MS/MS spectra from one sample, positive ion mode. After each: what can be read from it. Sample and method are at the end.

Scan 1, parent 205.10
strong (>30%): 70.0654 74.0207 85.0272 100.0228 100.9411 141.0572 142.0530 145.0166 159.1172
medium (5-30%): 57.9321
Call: Reads as inorganic or metal-containing ion. This scan alone may not settle the call. (p = 0.78). Retention 1.4 min.

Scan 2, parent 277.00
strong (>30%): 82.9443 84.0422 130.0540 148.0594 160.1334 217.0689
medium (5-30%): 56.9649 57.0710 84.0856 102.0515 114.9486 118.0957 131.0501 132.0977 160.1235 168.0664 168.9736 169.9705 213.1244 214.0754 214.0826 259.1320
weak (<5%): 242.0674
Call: Reads as inorganic or metal-containing ion. This scan alone may not settle the call. (p = 0.78). Retention 1.4 min.

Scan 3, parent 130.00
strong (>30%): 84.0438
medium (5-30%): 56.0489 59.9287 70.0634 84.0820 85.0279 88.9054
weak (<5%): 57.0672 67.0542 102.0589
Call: Reads as inorganic or metal-containing ion. This scan alone may not settle the call. (p = 0.78). Retention 1.4 min.

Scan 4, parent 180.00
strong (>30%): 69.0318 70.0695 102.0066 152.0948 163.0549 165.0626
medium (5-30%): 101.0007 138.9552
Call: Reads as inorganic or metal-containing ion. This scan alone may not settle the call. (p = 0.78). Retention 1.4 min.

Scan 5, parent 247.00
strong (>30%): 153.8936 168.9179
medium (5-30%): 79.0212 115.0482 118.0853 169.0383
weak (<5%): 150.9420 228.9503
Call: Reads as inorganic or metal-containing ion. (p = 0.80). Retention 1.4 min.

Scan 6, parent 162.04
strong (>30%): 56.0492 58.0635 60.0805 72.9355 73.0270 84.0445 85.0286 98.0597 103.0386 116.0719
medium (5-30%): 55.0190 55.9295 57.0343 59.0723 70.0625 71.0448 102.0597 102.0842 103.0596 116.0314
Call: Formula: undetermined. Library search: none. Retention 1.4 min.

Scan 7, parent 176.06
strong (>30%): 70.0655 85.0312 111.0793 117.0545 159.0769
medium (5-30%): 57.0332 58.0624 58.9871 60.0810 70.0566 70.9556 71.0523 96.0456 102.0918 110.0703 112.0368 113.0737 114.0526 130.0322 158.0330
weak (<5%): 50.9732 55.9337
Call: Reads as inorganic or metal-containing ion. This scan alone may not settle the call. (p = 0.78). Retention 1.4 min.

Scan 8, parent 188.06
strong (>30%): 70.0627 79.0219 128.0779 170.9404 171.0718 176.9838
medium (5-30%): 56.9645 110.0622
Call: Reads as inorganic or metal-containing ion. This scan alone may not settle the call. (p = 0.78). Retention 1.4 min.

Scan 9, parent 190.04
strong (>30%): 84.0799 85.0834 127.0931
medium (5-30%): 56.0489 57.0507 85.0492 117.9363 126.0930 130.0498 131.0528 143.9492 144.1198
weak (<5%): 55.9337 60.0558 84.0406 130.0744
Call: Reads as inorganic or metal-containing ion. This scan alone may not settle the call. (p = 0.78). Retention 1.4 min.

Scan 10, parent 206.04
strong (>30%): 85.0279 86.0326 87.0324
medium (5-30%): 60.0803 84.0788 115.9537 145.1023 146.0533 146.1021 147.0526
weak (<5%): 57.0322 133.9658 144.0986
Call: Reads as inorganic or metal-containing ion. This scan alone may not settle the call. (p = 0.78). Retention 1.4 min.

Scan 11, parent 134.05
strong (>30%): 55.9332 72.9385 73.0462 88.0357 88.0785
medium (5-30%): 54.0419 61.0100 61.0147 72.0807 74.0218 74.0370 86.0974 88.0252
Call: Reads as inorganic or metal-containing ion. This scan alone may not settle the call. (p = 0.78). Retention 1.4 min.

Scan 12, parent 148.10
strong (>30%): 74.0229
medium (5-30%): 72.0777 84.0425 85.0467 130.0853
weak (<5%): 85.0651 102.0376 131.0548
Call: Reads as inorganic or metal-containing ion. This scan alone may not settle the call. (p = 0.78) The spectrum may be mixed. Retention 1.4 min.

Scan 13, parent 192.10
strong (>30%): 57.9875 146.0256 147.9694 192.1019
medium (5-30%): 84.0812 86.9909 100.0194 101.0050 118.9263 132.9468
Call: Reads as inorganic or metal-containing ion. This scan alone may not settle the call. (p = 0.78). Retention 1.4 min.

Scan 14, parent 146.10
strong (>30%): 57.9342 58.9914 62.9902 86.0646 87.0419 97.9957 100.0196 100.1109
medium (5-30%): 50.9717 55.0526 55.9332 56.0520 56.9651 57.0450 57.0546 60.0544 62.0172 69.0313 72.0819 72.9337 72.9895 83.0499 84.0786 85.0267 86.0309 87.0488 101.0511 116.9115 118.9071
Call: Reads as inorganic or metal-containing ion. This scan alone may not settle the call. (p = 0.78). Retention 1.4 min.

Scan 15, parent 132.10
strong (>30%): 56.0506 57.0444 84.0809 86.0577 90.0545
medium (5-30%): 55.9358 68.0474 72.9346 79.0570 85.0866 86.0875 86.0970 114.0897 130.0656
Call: Formula: undetermined. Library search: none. Retention 1.4 min.

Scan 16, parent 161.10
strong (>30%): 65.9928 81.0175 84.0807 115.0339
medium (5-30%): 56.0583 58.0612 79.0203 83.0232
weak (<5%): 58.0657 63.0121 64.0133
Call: Reads as inorganic or metal-containing ion. This scan alone may not settle the call. (p = 0.78). Retention 1.4 min.

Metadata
Organism: Mus musculus
Instrument: ABI Sciex 5600 TripleTOF
Preparation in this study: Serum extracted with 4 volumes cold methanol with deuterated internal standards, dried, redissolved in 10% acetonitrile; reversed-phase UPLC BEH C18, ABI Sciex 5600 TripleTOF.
Run details: genotype: wild type; material: serum; treatment: PCB126; chromatography: Reversed phase; ACQUITY UPLC BEH C18 (100 x 2.1mm,1.7um)
Title: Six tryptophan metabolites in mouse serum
